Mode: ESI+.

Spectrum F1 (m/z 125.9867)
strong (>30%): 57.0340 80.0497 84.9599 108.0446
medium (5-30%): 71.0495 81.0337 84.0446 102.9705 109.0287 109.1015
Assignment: No formula scored well. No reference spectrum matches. tR 1.8 min.

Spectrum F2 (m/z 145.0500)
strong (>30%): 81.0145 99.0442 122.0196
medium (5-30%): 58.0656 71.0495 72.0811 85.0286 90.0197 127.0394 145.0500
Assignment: Precursor loses H2O to 127.0394, CH2O2 to 99.0442, C2H4O2 to 85.0286, C2H2O3 to 71.0495. The ion is C6H9O4+. Some main peaks are unassigned, so the spectrum may be mixed. tR 1.8 min.

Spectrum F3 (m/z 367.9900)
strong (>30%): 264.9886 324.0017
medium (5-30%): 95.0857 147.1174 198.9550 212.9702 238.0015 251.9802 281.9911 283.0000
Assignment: Likely metal adduct ion. A better scan would help confirm this. Confidence 0.67. tR 1.9 min.

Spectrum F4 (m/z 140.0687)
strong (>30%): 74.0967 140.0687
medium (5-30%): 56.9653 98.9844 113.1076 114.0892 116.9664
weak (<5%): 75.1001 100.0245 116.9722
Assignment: Tentative composition C5H11NNaO2+. Another ion of the same compound would help confirm this. Some main peaks are unassigned, so the spectrum may be mixed. tR 1.9 min.

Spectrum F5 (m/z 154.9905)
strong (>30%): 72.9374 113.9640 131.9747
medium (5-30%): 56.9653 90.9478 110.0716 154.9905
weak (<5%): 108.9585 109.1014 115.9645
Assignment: Likely inorganic or metal-containing ion. Confidence 0.80. tR 1.9 min.

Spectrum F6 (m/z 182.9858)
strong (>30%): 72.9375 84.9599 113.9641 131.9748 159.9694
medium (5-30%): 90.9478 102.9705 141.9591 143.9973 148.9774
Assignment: Likely inorganic or metal-containing ion. Confidence 0.80. tR 1.9 min.

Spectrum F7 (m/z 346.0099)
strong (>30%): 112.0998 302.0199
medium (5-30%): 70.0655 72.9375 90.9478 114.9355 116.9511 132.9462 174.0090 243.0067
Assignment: Likely iron adduct ion: FeC10H14N2O8+. Confidence 0.67. tR 1.9 min.

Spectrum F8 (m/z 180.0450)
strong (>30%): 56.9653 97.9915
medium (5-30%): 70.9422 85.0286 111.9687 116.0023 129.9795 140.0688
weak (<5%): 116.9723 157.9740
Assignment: Likely calcium adduct ion: CaC6H10N3O+. Confidence 0.52. tR 1.9 min.

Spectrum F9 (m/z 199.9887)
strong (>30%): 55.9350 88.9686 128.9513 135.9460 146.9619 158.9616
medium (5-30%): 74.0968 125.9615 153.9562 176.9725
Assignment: Likely inorganic or metal-containing ion. Confidence 0.80. tR 2.0 min.

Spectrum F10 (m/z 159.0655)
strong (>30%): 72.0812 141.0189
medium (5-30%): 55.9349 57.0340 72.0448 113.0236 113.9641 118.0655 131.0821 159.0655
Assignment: Precursor loses C2H6O to 113.0236. The ion is C7H11O4+. May be an in-source fragment. Some main peaks are unassigned, so the spectrum may be mixed. tR 2.0 min.

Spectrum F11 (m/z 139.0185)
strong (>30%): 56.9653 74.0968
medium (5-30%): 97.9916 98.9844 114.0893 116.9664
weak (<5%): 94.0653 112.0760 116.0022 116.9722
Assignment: Likely calcium adduct ion: CaC4H7N2O+. Confidence 0.55. tR 2.0 min.

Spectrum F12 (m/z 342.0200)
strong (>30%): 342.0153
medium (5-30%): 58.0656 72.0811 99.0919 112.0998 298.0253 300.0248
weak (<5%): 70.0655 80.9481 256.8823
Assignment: Small ions: 99.0919 C5H11N2+, 72.0811 C4H10N+, 70.0655 C4H8N+, 58.0656 C3H8N+. Often a marker: 70.0655 (proline immonium); isomers are possible. No formula scored well. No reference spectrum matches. tR 2.0 min.

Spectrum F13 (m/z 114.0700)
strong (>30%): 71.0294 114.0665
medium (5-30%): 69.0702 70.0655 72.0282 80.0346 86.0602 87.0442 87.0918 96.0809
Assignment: No formula scored well. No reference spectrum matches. tR 2.1 min.

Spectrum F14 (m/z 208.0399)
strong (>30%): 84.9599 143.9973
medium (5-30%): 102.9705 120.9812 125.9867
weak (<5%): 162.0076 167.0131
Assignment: Likely calcium adduct ion: CaC7H10N3O2+. Confidence 0.80. tR 2.2 min.

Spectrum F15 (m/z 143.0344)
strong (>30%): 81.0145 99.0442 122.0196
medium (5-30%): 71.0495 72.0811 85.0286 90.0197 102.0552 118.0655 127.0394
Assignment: Precursor loses CO2 to 99.0442. Tentative composition C6H7O4+. Some main peaks are unassigned, so the spectrum may be mixed. tR 2.2 min.

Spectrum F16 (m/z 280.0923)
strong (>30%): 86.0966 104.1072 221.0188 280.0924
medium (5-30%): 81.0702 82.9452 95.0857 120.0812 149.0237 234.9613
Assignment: Precursor loses C3H9N to 221.0188. [M+Na]+ of C8H20NO6P; probably Glycero-3-phosphocholine, C[N+](C)(C)CCOP(=O)([O-])OCC(O)CO or a near isomer. Class: Glycerophospholipids. Confidence 0.76. tR 2.2 min.
Candidates for C8H20NO6P [M+Na]+, with the chance of each: 36% Glycero-3-phosphocholine, C[N+](C)(C)CCOP(=O)([O-])OCC(O)CO; 5% beta-glycerylphosphocholine, C[N+](C)(C)CCOP(=O)([O-])OC(CO)CO; 59% none of these

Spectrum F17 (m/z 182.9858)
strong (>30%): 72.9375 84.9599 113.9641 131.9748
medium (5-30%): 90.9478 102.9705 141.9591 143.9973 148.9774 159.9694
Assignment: Likely inorganic or metal-containing ion. Confidence 0.80. tR 2.3 min.

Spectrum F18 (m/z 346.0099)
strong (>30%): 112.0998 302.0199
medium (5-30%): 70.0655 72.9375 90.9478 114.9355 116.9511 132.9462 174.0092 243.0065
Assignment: Likely iron adduct ion: FeC10H14N2O8+. Confidence 0.67. tR 2.3 min.

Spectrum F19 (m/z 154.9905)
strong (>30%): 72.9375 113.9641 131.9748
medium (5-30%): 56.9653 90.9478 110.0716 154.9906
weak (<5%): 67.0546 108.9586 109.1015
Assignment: Likely inorganic or metal-containing ion. Confidence 0.80. tR 2.3 min.

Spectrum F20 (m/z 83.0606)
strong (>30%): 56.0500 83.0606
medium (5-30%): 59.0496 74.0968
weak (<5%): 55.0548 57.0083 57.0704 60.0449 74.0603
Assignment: Precursor loses HCN to 56.0500. Tentatively Fomepizole, Cc1cn[nH]c1 (C4H6N2, [M+H]+). Class: Azoles. Confidence 0.62. tR 2.3 min.
Candidates for C4H6N2 [M+H]+, with the chance of each: 62% Fomepizole, Cc1cn[nH]c1; 6% 4-methylimidazole, Cc1cnc[nH]1; 32% none of these

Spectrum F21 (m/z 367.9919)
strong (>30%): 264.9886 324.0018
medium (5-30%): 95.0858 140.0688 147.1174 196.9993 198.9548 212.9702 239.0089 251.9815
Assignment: Likely iron adduct ion: FeC9H14NO11+. Confidence 0.80. tR 2.3 min.

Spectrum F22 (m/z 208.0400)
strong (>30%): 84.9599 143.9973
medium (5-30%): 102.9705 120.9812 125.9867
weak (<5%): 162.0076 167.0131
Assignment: Likely calcium adduct ion: CaC7H10N3O2+. Confidence 0.80. tR 2.3 min.

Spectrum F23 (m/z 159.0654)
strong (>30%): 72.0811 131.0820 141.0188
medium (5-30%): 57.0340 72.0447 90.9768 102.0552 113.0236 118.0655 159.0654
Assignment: Precursor loses C2H6O to 113.0236. The ion is C7H11O4+. May be an in-source fragment. Some main peaks are unassigned, so the spectrum may be mixed. tR 2.4 min.

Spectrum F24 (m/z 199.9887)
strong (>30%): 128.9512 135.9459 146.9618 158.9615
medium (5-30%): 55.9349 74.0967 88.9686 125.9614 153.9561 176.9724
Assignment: Likely inorganic or metal-containing ion. Confidence 0.80. tR 2.4 min.

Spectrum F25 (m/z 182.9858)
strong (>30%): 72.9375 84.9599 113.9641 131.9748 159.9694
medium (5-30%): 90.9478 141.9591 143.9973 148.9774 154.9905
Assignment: Likely inorganic or metal-containing ion. Confidence 0.80. tR 2.4 min.

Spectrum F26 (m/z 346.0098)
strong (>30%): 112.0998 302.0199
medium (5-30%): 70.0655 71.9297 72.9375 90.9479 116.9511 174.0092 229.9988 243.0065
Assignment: Likely iron adduct ion: FeC10H14N2O8+. Confidence 0.67. tR 2.4 min.

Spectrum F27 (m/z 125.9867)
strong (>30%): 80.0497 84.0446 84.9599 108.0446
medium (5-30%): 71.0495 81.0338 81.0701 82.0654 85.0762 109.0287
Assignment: No formula scored well. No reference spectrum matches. tR 2.4 min.

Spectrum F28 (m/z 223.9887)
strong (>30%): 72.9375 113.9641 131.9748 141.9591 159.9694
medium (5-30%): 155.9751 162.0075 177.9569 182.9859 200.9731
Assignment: Likely inorganic or metal-containing ion. Confidence 0.80. tR 2.5 min.

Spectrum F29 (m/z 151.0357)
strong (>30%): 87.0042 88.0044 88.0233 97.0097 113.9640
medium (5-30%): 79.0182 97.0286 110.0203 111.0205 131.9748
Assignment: No formula scored well. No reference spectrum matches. tR 2.5 min.

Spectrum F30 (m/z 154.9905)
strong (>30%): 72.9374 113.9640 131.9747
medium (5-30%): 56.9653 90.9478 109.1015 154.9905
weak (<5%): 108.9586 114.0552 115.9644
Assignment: Likely inorganic or metal-containing ion. Confidence 0.80. tR 2.5 min.

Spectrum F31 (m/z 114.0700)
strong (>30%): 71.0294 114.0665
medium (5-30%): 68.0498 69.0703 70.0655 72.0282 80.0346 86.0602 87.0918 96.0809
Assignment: No formula scored well. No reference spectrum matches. tR 2.5 min.

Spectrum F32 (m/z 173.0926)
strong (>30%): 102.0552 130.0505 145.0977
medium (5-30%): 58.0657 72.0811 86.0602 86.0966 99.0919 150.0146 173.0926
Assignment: Precursor loses CO to 145.0977. Likely formula C7H12N2O3 ([M+H]+, ion C7H13N2O3+). Class: Carboxylic acids and derivatives. Confidence 0.85. tR 2.5 min.
Candidates for C7H12N2O3 [M+H]+, with the chance of each: 10% 2-(4-methyl-2-oxopiperazin-1-yl)acetic acid, CN1CCN(CC(=O)O)C(=O)C1; 4% 1,4-dimethyl-5-oxopiperazine-2-carboxylic acid, CN1CC(C(=O)O)N(C)CC1=O; 86% none of these

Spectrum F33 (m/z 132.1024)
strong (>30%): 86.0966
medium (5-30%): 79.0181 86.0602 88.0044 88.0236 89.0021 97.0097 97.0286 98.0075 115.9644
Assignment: Precursor loses CH2O2 to 86.0966, C2H6O to 86.0602. [M+H]+ of C6H13NO2; a weak lead is Leucine, CC(C)CC(N)C(=O)O or something close to it. Class: Carboxylic acids and derivatives. Confidence 0.64. tR 2.6 min.
Candidates for C6H13NO2 [M+H]+, with the chance of each: 64% Leucine, CC(C)CC(N)C(=O)O; 8% Isoleucine, CCC(C)C(N)C(=O)O; 28% none of these

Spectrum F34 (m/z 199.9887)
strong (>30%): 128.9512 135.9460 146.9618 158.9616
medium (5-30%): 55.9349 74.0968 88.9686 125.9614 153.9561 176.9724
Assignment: Likely inorganic or metal-containing ion. Confidence 0.80. tR 2.6 min.

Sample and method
Species: Mus musculus
Acquired on: Q Exactive
Preparation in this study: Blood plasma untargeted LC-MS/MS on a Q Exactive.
Sample metadata: time: 10 weeks; material: blood plasma
Study: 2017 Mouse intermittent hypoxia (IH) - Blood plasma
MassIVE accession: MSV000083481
